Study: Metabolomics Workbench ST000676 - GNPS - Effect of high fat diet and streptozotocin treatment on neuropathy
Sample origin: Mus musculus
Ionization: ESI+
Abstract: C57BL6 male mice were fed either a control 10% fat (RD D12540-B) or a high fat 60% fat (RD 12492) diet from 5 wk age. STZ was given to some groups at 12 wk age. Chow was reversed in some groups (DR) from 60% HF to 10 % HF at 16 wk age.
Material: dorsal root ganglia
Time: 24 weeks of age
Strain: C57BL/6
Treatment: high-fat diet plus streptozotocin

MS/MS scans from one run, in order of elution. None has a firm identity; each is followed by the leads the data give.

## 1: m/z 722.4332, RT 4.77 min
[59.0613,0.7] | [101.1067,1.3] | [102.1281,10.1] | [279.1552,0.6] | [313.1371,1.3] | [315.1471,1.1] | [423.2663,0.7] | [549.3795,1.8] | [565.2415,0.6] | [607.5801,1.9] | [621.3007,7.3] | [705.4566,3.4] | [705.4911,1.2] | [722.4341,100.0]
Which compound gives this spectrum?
By mass alone: 102.1281 C6H16N+, 101.1067 C5H13N2+, 59.0613 C2H7N2+. Formula: undetermined. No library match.

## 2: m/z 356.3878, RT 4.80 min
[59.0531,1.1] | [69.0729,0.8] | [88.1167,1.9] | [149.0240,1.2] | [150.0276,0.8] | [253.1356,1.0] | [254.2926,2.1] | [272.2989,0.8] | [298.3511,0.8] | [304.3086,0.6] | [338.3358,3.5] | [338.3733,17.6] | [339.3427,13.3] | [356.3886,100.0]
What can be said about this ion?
Best ion formula, uncertain: C23H50NO+. This scan alone may not settle the call.

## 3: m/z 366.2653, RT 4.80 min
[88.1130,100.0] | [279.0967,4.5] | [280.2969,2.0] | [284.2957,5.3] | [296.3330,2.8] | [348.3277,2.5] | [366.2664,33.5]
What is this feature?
Best ion formula, uncertain: C21H36NO4+. Estimated probability 0.85.
Fragment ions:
  88.1130: C5H14N+
  366.2664: precursor

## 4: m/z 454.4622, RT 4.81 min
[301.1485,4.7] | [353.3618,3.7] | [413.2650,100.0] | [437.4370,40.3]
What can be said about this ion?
Best ion formula, uncertain: C29H60NO2+. Much of the strong signal is not assigned to this ion.

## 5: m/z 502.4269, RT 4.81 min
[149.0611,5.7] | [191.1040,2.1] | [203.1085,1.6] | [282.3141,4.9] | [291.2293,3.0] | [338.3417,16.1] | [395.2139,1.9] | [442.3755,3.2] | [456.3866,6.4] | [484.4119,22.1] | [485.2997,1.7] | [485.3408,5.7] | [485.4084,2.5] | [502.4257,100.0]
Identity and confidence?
Best ion formula, uncertain: C32H56NO3+. Estimated probability 0.53.
Possible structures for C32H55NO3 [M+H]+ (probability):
  CCCCN(C)C(=O)CCCCCCCC1CC2CC(=O)CCC2(C)C2CCC3(C)C(O)CCC3C12 7%
  3-phenyl-2-(tricosanoylamino)propanoic acid, CCCCCCCCCCCCCCCCCCCCCCC(=O)NC(Cc1ccccc1)C(=O)O (in silico) 7%
  CC(C)CCNC(=O)CCCCCCCC1CC2CC(=O)CCC2(C)C2CCC3(C)C(O)CCC3C12 4%
  none of these 82%
Fragment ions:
  282.3141: C19H40N+
  291.2293: C19H31O2+
  338.3417: C22H44NO+
  484.4119: C32H54NO2+ (loss of H2O)
  502.4257: precursor

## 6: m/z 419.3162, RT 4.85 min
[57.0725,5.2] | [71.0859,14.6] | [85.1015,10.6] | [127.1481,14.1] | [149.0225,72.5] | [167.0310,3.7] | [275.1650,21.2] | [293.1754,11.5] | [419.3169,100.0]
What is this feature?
Likely Diisononyl phthalate, CC(C)CCCCCCOC(=O)c1ccccc1C(=O)OCCCCCCC(C)C or a close isomer (C26H42O4, [M+H]+). Estimated probability 0.76.
Possible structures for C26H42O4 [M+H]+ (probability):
  Diisononyl phthalate, CC(C)CCCCCCOC(=O)c1ccccc1C(=O)OCCCCCCC(C)C 76%
  Bis(3,5,5-trimethylhexyl) phthalate, CC(CCOC(=O)c1ccccc1C(=O)OCCC(C)CC(C)(C)C)CC(C)(C)C 8%
  none of these 16%
Fragment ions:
  71.0859: C5H11+
  85.1015: C6H13+
  127.1481: C9H19+
  149.0225: C8H5O3+
  275.1650: C17H23O3+
  293.1754: C17H25O4+
  419.3169: precursor

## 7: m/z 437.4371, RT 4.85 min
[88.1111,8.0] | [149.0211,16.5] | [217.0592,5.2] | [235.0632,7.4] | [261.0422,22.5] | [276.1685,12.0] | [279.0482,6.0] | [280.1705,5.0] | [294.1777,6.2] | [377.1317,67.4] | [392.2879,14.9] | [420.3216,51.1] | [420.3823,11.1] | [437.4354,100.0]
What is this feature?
Best ion formula, uncertain: C29H57O2+. Another ion of the same compound would help confirm this.

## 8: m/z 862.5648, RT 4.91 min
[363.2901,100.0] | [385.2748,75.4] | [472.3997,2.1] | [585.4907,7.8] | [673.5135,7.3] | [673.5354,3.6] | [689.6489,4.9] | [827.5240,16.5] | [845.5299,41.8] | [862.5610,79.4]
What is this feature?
Best ion formula, uncertain: C48H81NO10P+.
Fragment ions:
  363.2901: C23H39O3+
  385.2748: C25H37O3+
  827.5240: C48H76O9P+ (loss of H2O + NH3)
  845.5299: C48H78O10P+ (loss of NH3)
  862.5610: precursor

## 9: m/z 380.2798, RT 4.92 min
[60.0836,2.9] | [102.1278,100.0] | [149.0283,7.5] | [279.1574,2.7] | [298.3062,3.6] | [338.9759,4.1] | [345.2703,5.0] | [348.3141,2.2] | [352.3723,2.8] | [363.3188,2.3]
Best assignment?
By mass alone: 102.1278 C6H16N+. Formula candidates: C22H38NO4+ (score 0.45, explains 36%). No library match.

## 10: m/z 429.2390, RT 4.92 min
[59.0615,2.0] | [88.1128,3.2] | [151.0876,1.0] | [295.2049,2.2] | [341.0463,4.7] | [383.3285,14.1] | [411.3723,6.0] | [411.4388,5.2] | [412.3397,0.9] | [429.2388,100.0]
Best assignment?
By mass alone: 88.1128 C5H14N+, 59.0615 C2H7N2+. Formula: undetermined. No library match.

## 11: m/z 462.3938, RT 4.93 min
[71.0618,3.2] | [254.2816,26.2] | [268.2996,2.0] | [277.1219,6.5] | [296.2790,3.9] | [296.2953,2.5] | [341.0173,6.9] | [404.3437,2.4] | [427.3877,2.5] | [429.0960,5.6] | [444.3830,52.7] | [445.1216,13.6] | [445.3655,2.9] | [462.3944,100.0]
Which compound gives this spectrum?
Best ion formula, uncertain: C29H52NO3+. Another ion of the same compound would help confirm this.

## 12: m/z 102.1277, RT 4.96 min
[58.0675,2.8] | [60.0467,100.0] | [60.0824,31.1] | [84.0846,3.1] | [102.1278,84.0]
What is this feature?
Best ion formula, uncertain: C6H16N+.

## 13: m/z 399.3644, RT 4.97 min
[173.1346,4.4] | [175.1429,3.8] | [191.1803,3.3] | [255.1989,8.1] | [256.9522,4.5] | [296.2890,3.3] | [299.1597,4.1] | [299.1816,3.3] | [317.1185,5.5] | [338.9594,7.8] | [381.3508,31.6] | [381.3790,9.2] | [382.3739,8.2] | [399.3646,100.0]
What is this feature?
Likely formula C28H46O ([M+H]+, ion C28H47O+).

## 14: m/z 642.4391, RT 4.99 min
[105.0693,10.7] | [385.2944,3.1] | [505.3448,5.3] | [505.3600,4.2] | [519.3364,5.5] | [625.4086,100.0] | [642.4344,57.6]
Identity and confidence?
Best ion formula, uncertain: C38H60NO7+. Estimated probability 0.51.
Possible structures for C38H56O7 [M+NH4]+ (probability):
  CCCCCCCCCCCCCCCC(=O)OCC(O)C1OC(c2ccc(C)cc2)OC2COC(c3ccc(C)cc3)OC21 (in silico) 10%
  none of these 90%
Fragment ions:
  105.0693: C8H9+
  625.4086: C38H57O7+ (loss of NH3)
  642.4344: precursor

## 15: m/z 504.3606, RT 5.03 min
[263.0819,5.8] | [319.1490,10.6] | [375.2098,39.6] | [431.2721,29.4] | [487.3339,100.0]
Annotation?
Best ion formula, uncertain: C30H51NO3P+. Another ion of the same compound would help confirm this. Estimated probability 0.87.
Fragment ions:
  263.0819: C14H16O3P+
  375.2098: C22H32O3P+
  431.2721: C26H40O3P+ (loss of C4H11N)
  487.3339: C30H48O3P+ (loss of NH3)

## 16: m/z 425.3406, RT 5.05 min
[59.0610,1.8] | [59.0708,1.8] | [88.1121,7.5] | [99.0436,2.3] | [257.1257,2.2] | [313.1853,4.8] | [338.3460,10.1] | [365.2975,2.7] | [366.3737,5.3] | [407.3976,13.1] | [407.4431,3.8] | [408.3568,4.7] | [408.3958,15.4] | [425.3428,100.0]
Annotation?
By mass alone: 88.1121 C5H14N+, 59.0610 C2H7N2+. Formula: undetermined. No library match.

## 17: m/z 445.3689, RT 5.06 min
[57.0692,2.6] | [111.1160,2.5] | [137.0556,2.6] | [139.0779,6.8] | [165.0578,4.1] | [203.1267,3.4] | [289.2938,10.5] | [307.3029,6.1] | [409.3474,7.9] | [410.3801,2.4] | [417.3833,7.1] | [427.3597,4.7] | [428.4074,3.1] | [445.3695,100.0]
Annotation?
Best ion formula, uncertain: C29H49O3+.

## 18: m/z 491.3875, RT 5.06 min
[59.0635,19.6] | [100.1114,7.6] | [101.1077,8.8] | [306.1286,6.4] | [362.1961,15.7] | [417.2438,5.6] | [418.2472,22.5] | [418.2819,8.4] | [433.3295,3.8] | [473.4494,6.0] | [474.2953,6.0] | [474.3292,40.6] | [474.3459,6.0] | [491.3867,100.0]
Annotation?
By mass alone: 101.1077 C5H13N2+, 100.1114 C6H14N+. Formula: undetermined. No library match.

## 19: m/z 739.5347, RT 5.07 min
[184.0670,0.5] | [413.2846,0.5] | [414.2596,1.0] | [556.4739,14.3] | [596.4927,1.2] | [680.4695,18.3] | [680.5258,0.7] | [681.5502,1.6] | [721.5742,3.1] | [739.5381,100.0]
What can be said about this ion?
Likely formula C39H77N2O7P ([M+Na]+, ion C39H77N2NaO7P+). Estimated probability 0.92.
Fragment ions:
  414.2596: C18H41NO7P+
  556.4739: C36H62NO3+
  739.5381: precursor

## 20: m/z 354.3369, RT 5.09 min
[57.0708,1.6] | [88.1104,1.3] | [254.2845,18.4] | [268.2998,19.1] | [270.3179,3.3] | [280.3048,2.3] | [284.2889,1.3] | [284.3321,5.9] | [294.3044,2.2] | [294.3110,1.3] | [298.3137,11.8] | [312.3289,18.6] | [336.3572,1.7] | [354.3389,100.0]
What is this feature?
Best ion formula, uncertain: C22H44NO2+. This scan alone may not settle the call. Estimated probability 0.78.
Fragment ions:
  57.0708: C4H9+
  254.2845: C17H36N+
  268.2998: C18H38N+ (loss of C4H6O2)
  284.3321: C19H42N+ (loss of C3H2O2)
  354.3389: precursor

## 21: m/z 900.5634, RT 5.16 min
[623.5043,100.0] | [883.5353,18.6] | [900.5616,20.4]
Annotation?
Likely formula C47H79O13P ([M+NH4]+, ion C47H83NO13P+). Class: Glycerophospholipids. Estimated probability 0.90.
Fragment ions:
  883.5353: C47H80O13P+ (loss of NH3)
  900.5616: precursor

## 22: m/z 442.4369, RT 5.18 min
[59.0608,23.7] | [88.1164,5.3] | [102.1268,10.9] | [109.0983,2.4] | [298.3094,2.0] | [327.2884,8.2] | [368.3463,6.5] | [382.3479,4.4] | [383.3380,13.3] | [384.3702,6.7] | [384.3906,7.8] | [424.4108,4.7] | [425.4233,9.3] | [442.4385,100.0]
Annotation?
By mass alone: 102.1268 C6H16N+, 59.0608 C2H7N2+. Formula: undetermined. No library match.

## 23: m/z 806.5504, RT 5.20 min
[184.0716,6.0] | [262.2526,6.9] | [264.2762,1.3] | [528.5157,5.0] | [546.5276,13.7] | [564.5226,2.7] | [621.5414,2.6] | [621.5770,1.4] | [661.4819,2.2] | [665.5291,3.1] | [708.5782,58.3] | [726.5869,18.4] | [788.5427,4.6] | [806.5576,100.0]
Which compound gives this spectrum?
Formula: undetermined. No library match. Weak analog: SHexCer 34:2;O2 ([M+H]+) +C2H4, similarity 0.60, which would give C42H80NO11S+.

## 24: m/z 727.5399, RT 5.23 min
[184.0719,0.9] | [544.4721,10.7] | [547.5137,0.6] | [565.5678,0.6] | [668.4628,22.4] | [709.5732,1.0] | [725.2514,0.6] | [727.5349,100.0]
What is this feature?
Likely the lipid SM 33:1;O3 (C38H77N2O7P, [M+Na]+). Estimated probability 0.84.
Fragment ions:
  668.4628: C35H68NNaO7P+ (loss of C3H9N)
  727.5349: precursor

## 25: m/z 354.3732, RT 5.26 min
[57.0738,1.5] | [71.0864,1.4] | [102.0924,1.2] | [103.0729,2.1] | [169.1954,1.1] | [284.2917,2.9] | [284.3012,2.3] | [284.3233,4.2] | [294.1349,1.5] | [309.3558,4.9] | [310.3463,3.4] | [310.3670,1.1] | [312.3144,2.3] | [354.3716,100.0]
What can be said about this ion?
Composition C23H48NO+; not identified further. This scan alone may not settle the call.

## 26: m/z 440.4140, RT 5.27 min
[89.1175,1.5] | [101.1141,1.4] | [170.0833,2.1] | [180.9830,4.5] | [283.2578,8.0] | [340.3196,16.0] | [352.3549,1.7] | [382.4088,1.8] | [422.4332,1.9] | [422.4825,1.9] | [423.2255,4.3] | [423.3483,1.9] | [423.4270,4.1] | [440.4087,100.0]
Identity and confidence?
Best ion formula, uncertain: C27H54NO3+. This scan alone may not settle the call.

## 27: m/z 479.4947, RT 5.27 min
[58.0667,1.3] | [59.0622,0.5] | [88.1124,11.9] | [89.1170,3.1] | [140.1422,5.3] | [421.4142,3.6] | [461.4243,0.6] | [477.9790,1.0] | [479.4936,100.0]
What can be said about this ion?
Best ion formula, uncertain: C31H63N2O+. Estimated probability 0.62.
Fragment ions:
  88.1124: C5H14N+
  140.1422: C9H18N+
  421.4142: C27H53N2O+ (loss of C4H10)
  479.4936: precursor

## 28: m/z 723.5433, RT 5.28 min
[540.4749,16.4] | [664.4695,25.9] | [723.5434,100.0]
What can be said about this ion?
A weak lead: SM 34:2;O2, C39H77N2O6P, [M+Na]+. Estimated probability 0.56.
Fragment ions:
  664.4695: C36H68NNaO6P+ (loss of C3H9N)
  723.5434: precursor

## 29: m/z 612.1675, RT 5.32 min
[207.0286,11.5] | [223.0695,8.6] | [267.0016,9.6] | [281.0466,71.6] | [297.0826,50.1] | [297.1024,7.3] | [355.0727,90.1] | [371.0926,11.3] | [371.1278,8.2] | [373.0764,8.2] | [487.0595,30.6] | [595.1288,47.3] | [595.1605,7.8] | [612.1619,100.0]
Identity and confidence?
Likely siloxane background ion. Estimated probability 0.95.
